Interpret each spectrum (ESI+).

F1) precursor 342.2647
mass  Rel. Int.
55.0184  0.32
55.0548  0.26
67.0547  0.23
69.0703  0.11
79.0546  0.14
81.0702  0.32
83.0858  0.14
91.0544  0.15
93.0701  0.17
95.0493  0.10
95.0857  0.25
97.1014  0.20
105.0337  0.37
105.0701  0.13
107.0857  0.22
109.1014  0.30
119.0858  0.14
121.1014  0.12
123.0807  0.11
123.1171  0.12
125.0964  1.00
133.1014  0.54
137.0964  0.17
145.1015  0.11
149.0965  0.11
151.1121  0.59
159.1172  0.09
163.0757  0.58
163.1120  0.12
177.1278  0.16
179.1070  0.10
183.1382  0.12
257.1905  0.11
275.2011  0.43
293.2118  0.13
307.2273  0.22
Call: Tentatively the lipid FA 18:3;O2 methyl ester (C19H32O4, [M+NH4]+). Retention time: 5.9 min.
Peak formulas, by exact mass: m/z 307.2273 C19H31O3+; m/z 293.2118 C18H29O3+; m/z 275.2011 C18H27O2+; m/z 257.1905 C18H25O+; m/z 183.1382 C11H19O2+; m/z 179.1070 C11H15O2+; m/z 177.1278 C12H17O+; m/z 163.1120 C11H15O+; m/z 163.0757 C10H11O2+; m/z 159.1172 C12H15+; m/z 151.1121 C10H15O+; m/z 149.0965 C10H13O+; m/z 145.1015 C11H13+; m/z 137.0964 C9H13O+; m/z 133.1014 C10H13+; m/z 125.0964 C8H13O+; m/z 123.1171 C9H15+; m/z 123.0807 C8H11O+; m/z 119.0858 C9H11+; m/z 109.1014 C8H13+; m/z 107.0857 C8H11+; m/z 105.0701 C8H9+; m/z 105.0337 C7H5O+; m/z 97.1014 C7H13+; m/z 95.0857 C7H11+; m/z 95.0493 C6H7O+; m/z 93.0701 C7H9+; m/z 91.0544 C7H7+; m/z 83.0858 C6H11+; m/z 81.0702 C6H9+; m/z 79.0546 C6H7+; m/z 69.0703 C5H9+; m/z 67.0547 C5H7+; m/z 55.0548 C4H7+; m/z 55.0184 C3H3O+

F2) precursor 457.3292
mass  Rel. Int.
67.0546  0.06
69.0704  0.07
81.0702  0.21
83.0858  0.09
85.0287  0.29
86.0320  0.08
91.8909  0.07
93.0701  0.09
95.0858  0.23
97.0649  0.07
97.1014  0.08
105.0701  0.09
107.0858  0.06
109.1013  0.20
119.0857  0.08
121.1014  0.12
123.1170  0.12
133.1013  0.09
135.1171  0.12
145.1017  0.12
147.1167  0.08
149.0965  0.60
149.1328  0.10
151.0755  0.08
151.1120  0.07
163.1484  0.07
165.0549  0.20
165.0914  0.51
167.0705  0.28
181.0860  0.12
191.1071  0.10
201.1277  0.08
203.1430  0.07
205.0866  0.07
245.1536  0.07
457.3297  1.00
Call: C27H46NaO4+; most likely C27H46O4 as [M+Na]+. No structure assigned. Another ion of the same compound would help confirm this. Retention time: 5.9 min.
Peak formulas, by exact mass: m/z 457.3297 C27H46NaO4+ precursor; m/z 245.1536 C16H21O2+; m/z 205.0866 C12H13O3+; m/z 203.1430 C14H19O+; m/z 201.1277 C14H17O+; m/z 191.1071 C12H15O2+; m/z 181.0860 C10H13O3+; m/z 167.0705 C9H11O3+; m/z 165.0914 C10H13O2+; m/z 165.0549 C9H9O3+; m/z 163.1484 C12H19+; m/z 151.1120 C10H15O+; m/z 151.0755 C9H11O2+; m/z 149.1328 C11H17+; m/z 149.0965 C10H13O+; m/z 147.1167 C11H15+; m/z 145.1017 C11H13+; m/z 135.1171 C10H15+; m/z 133.1013 C10H13+; m/z 123.1170 C9H15+; m/z 119.0857 C9H11+; m/z 109.1013 C8H13+; m/z 107.0858 C8H11+; m/z 105.0701 C8H9+; m/z 97.1014 C7H13+; m/z 97.0649 C6H9O+; m/z 95.0858 C7H11+; m/z 93.0701 C7H9+; m/z 85.0287 C4H5O2+; m/z 83.0858 C6H11+; m/z 81.0702 C6H9+; m/z 69.0704 C5H9+; m/z 67.0546 C5H7+

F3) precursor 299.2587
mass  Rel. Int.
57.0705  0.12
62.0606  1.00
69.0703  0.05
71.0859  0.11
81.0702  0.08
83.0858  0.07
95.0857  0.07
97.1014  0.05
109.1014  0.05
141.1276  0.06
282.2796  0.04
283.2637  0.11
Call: Ion formula C18H35O3+; adduct and structure open. A better scan would help confirm this. Some main peaks are unassigned, so the spectrum may be mixed. Retention time: 5.9 min.

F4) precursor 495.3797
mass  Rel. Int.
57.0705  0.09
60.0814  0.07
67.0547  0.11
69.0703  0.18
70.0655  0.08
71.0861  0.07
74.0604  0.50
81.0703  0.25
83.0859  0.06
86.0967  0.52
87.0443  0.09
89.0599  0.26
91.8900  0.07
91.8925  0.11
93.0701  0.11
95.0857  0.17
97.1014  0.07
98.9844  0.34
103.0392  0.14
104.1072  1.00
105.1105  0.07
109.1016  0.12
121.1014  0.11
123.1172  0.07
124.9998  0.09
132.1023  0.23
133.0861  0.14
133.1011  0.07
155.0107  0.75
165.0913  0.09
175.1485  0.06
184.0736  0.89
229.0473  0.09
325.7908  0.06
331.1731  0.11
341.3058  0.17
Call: Low-mass fragments fit 165.0913 C10H13O2+, 133.1011 C10H13+, 133.0861 C6H13O3+, 132.1023 C6H14NO2+, 123.1172 C9H15+, 109.1016 C8H13+, 104.1072 C5H14NO+, 103.0392 C4H7O3+, 97.1014 C7H13+, 95.0857 C7H11+, 93.0701 C7H9+, 89.0599 C4H9O2+, 87.0443 C4H7O2+, 86.0967 C5H12N+, 83.0859 C6H11+, 81.0703 C6H9+, 74.0604 C3H8NO+, 71.0861 C5H11+, 70.0655 C4H8N+, 69.0703 C5H9+, 67.0547 C5H7+, 57.0705 C4H9+. Formula: undetermined. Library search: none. Retention time: 6.1 min.

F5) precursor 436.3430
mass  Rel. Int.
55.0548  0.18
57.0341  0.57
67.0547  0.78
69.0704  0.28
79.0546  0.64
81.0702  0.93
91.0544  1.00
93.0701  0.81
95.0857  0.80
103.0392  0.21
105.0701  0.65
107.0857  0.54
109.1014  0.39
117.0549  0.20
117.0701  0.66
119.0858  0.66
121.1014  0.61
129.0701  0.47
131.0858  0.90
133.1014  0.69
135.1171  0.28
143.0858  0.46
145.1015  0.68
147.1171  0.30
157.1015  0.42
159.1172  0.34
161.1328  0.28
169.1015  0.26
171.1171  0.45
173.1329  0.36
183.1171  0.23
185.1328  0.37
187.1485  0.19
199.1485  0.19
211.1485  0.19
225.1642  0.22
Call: Tentatively the lipid MG 23:5 (C26H42O4, [M+NH4]+). Retention time: 6.0 min.
Peak formulas, by exact mass: m/z 225.1642 C17H21+; m/z 211.1485 C16H19+; m/z 199.1485 C15H19+; m/z 187.1485 C14H19+; m/z 185.1328 C14H17+; m/z 183.1171 C14H15+; m/z 173.1329 C13H17+; m/z 171.1171 C13H15+; m/z 169.1015 C13H13+; m/z 161.1328 C12H17+; m/z 159.1172 C12H15+; m/z 157.1015 C12H13+; m/z 147.1171 C11H15+; m/z 145.1015 C11H13+; m/z 143.0858 C11H11+; m/z 135.1171 C10H15+; m/z 133.1014 C10H13+; m/z 131.0858 C10H11+; m/z 129.0701 C10H9+; m/z 119.0858 C9H11+; m/z 117.0701 C9H9+; m/z 117.0549 C5H9O3+; m/z 109.1014 C8H13+; m/z 107.0857 C8H11+; m/z 105.0701 C8H9+; m/z 103.0392 C4H7O3+; m/z 95.0857 C7H11+; m/z 93.0701 C7H9+; m/z 91.0544 C7H7+; m/z 81.0702 C6H9+; m/z 79.0546 C6H7+; m/z 69.0704 C5H9+; m/z 67.0547 C5H7+; m/z 57.0341 C3H5O+; m/z 55.0548 C4H7+

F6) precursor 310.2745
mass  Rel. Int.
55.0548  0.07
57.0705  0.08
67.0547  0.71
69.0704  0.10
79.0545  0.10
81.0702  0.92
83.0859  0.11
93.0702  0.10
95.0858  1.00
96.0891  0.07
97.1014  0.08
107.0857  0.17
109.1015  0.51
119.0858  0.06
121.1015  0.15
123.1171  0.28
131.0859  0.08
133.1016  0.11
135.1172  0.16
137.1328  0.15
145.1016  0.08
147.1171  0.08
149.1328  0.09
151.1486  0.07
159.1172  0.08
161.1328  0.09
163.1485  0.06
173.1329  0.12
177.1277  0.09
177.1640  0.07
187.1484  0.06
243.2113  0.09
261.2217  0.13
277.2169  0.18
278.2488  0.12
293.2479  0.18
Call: Tentatively the lipid FA 18:3 methyl ester (C19H32O2, [M+NH4]+). Retention time: 6.0 min.
Peak formulas, by exact mass: m/z 293.2479 C19H33O2+; m/z 278.2488 C18H32NO+; m/z 261.2217 C18H29O+; m/z 243.2113 C18H27+; m/z 177.1640 C13H21+; m/z 163.1485 C12H19+; m/z 161.1328 C12H17+; m/z 159.1172 C12H15+; m/z 151.1486 C11H19+; m/z 149.1328 C11H17+; m/z 147.1171 C11H15+; m/z 145.1016 C11H13+; m/z 137.1328 C10H17+; m/z 135.1172 C10H15+; m/z 133.1016 C10H13+; m/z 131.0859 C10H11+; m/z 123.1171 C9H15+; m/z 119.0858 C9H11+; m/z 109.1015 C8H13+; m/z 107.0857 C8H11+; m/z 97.1014 C7H13+; m/z 95.0858 C7H11+; m/z 93.0702 C7H9+; m/z 83.0859 C6H11+; m/z 81.0702 C6H9+; m/z 79.0545 C6H7+; m/z 69.0704 C5H9+; m/z 67.0547 C5H7+; m/z 57.0705 C4H9+; m/z 55.0548 C4H7+

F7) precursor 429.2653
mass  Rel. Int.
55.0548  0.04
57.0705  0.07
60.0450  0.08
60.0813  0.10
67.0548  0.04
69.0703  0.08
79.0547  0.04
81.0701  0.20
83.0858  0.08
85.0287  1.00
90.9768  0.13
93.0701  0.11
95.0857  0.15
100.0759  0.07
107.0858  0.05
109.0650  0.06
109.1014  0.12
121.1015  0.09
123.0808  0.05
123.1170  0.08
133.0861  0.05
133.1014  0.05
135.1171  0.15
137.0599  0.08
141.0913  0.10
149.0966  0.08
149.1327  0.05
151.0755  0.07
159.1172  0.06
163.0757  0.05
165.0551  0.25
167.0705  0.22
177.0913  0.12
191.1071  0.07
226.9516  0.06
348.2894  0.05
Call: Low-mass fragments fit 167.0705 C9H11O3+, 159.1172 C12H15+, 149.1327 C11H17+, 149.0966 C10H13O+, 141.0913 C8H13O2+, 137.0599 C8H9O2+, 135.1171 C10H15+, 133.1014 C10H13+, 123.1170 C9H15+, 123.0808 C8H11O+, 109.1014 C8H13+, 109.0650 C7H9O+, 107.0858 C8H11+, 100.0759 C5H10NO+, 95.0857 C7H11+, 93.0701 C7H9+, 85.0287 C4H5O2+, 83.0858 C6H11+, 81.0701 C6H9+, 69.0703 C5H9+, 60.0813 C3H10N+, 60.0450 C2H6NO+. Formula candidates: C26H37O5+ 0.21. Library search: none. Retention time: 6.1 min.

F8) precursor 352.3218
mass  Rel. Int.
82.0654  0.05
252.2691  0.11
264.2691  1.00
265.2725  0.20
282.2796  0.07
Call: Tentatively the lipid Cer 22:1;O2 (C22H43NO3, [M+H-H2O]+). Retention time: 6.1 min.
Peak formulas, by exact mass: m/z 282.2796 C18H36NO+; m/z 264.2691 C18H34N+; m/z 252.2691 C17H34N+; m/z 82.0654 C5H8N+

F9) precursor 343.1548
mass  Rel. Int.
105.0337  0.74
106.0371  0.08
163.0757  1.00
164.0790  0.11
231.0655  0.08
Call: Tentatively Di(propylene glycol) dibenzoate, CC(COCC(C)OC(=O)c1ccccc1)OC(=O)c1ccccc1 (C20H22O5, [M+H]+). Retention time: 6.0 min.
Peak formulas, by exact mass: m/z 231.0655 C13H11O4+; m/z 163.0757 C10H11O2+; m/z 105.0337 C7H5O+
Ranked candidates for C20H22O5 [M+H]+: Di(propylene glycol) dibenzoate, CC(COCC(C)OC(=O)c1ccccc1)OC(=O)c1ccccc1, p=0.59; 2-(2-benzoyloxypropoxy)propyl benzoate, CC(COC(=O)c1ccccc1)OCC(C)OC(=O)c1ccccc1, p=0.11; 3-(3-benzoyloxypropoxy)propyl benzoate, O=C(OCCCOCCCOC(=O)c1ccccc1)c1ccccc1, p=0.10; 2-(1-benzoyloxypropan-2-yloxy)propyl benzoate, CC(COC(=O)c1ccccc1)OC(C)COC(=O)c1ccccc1, p=0.09; something else, p=0.11

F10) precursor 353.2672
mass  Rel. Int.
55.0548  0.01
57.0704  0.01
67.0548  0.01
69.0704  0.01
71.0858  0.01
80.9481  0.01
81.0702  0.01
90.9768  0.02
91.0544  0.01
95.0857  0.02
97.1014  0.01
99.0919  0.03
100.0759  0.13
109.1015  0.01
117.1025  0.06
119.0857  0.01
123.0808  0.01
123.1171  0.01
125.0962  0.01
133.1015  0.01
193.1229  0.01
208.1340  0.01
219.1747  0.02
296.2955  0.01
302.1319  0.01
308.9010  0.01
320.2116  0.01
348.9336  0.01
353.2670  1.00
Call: Low-mass fragments fit 133.1015 C10H13+, 123.1171 C9H15+, 123.0808 C8H11O+, 119.0857 C9H11+, 117.1025 C5H13N2O+, 109.1015 C8H13+, 100.0759 C5H10NO+, 99.0919 C5H11N2+, 95.0857 C7H11+, 81.0702 C6H9+, 71.0858 C5H11+, 69.0704 C5H9+, 57.0704 C4H9+. Formula: undetermined. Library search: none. Retention time: 5.9 min.

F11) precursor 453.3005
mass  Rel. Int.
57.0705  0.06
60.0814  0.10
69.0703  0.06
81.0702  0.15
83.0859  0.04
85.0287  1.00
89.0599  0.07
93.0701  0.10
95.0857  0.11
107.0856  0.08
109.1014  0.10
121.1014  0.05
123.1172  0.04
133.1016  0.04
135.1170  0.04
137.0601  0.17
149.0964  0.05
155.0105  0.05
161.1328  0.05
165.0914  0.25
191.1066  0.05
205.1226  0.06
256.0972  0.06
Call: Tentative composition C29H41O4+. Retention time: 6.0 min.
Peak formulas, by exact mass: m/z 205.1226 C13H17O2+; m/z 191.1066 C12H15O2+; m/z 165.0914 C10H13O2+; m/z 161.1328 C12H17+; m/z 149.0964 C10H13O+; m/z 137.0601 C8H9O2+; m/z 135.1170 C10H15+; m/z 133.1016 C10H13+; m/z 123.1172 C9H15+; m/z 109.1014 C8H13+; m/z 107.0856 C8H11+; m/z 95.0857 C7H11+; m/z 93.0701 C7H9+; m/z 85.0287 C4H5O2+; m/z 83.0859 C6H11+; m/z 81.0702 C6H9+; m/z 69.0703 C5H9+; m/z 57.0705 C4H9+
Ranked candidates for C29H40O4 [M+H]+: dihydrocelastrol, Cc1c(O)c(O)cc2c1CC=C1C2(C)CCC2(C)C3CC(C)(C(=O)O)CCC3(C)CCC12C, p=0.48; something else, p=0.52

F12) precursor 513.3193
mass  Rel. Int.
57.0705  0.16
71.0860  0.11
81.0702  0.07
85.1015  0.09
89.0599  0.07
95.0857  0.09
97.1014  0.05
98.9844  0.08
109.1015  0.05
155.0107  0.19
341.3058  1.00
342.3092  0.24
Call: Likely the lipid LPG 18:0 (C24H49O9P, [M+H]+). Retention time: 6.0 min.
Peak formulas, by exact mass: m/z 341.3058 C21H41O3+; m/z 155.0107 C3H8O5P+; m/z 109.1015 C8H13+; m/z 98.9844 H4O4P+; m/z 97.1014 C7H13+; m/z 95.0857 C7H11+; m/z 89.0599 C4H9O2+; m/z 85.1015 C6H13+; m/z 81.0702 C6H9+; m/z 71.0860 C5H11+; m/z 57.0705 C4H9+

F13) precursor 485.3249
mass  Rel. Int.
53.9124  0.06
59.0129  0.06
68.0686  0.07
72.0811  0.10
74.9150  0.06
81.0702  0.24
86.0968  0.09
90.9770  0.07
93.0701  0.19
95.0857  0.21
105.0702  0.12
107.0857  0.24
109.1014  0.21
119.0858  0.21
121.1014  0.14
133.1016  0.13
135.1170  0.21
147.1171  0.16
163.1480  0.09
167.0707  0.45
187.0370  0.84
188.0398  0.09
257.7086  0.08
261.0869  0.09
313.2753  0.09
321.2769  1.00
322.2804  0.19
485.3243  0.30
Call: Tentative composition C28H46NaO5+. Another ion of the same compound would help confirm this. Retention time: 6.0 min.
Peak formulas, by exact mass: m/z 485.3243 C28H46NaO5+ precursor; m/z 321.2769 C19H38NaO2+; m/z 187.0370 C9H8NaO3+; m/z 167.0707 C9H11O3+; m/z 163.1480 C12H19+; m/z 147.1171 C11H15+; m/z 135.1170 C10H15+; m/z 133.1016 C10H13+; m/z 119.0858 C9H11+; m/z 109.1014 C8H13+; m/z 107.0857 C8H11+; m/z 105.0702 C8H9+; m/z 95.0857 C7H11+; m/z 93.0701 C7H9+; m/z 81.0702 C6H9+; m/z 59.0129 C2H3O2+

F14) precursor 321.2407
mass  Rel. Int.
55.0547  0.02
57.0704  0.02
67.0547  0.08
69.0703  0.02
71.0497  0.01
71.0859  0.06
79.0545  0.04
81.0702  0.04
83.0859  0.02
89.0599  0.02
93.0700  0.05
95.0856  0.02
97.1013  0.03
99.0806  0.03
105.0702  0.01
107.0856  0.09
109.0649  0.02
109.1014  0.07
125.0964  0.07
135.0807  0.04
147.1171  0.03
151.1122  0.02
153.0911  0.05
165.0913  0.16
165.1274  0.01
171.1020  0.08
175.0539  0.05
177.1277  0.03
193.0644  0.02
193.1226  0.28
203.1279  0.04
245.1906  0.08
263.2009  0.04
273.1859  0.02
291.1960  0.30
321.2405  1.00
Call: Tentative composition C18H34NaO3+. Retention time: 6.0 min.

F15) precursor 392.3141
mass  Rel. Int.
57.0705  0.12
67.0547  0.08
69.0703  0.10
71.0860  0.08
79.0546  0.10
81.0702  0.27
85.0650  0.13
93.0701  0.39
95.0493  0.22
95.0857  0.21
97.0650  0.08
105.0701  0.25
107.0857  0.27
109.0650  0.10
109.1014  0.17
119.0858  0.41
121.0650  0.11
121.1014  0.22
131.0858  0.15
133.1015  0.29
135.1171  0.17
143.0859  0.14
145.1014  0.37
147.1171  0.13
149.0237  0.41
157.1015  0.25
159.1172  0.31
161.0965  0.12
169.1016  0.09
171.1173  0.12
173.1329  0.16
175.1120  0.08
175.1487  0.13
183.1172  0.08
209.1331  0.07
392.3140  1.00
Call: Ion formula C22H43NNaO3+; adduct and structure open. Another ion of the same compound would help confirm this. Retention time: 6.1 min.
Peak formulas, by exact mass: m/z 392.3140 C22H43NNaO3+ precursor; m/z 175.1487 C13H19+; m/z 175.1120 C12H15O+; m/z 173.1329 C13H17+; m/z 171.1173 C13H15+; m/z 161.0965 C11H13O+; m/z 159.1172 C12H15+; m/z 157.1015 C12H13+; m/z 147.1171 C11H15+; m/z 145.1014 C11H13+; m/z 143.0859 C11H11+; m/z 135.1171 C10H15+; m/z 133.1015 C10H13+; m/z 131.0858 C10H11+; m/z 121.0650 C8H9O+; m/z 119.0858 C9H11+; m/z 109.1014 C8H13+; m/z 109.0650 C7H9O+; m/z 107.0857 C8H11+; m/z 105.0701 C8H9+; m/z 97.0650 C6H9O+; m/z 95.0857 C7H11+; m/z 95.0493 C6H7O+; m/z 93.0701 C7H9+; m/z 85.0650 C5H9O+; m/z 81.0702 C6H9+; m/z 79.0546 C6H7+; m/z 71.0860 C5H11+; m/z 69.0703 C5H9+; m/z 67.0547 C5H7+; m/z 57.0705 C4H9+

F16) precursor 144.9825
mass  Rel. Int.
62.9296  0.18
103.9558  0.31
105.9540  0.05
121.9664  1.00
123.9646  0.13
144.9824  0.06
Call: Reads as inorganic or metal-containing ion. Retention time: 6.0 min.

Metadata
Organism or sample type: Mus musculus
MS platform: Q Exactive
This injection: material: feces; method: C18 positive mode DDA Q Exactive
Dataset: Maternal Infant Mouse Antibiotics
Repository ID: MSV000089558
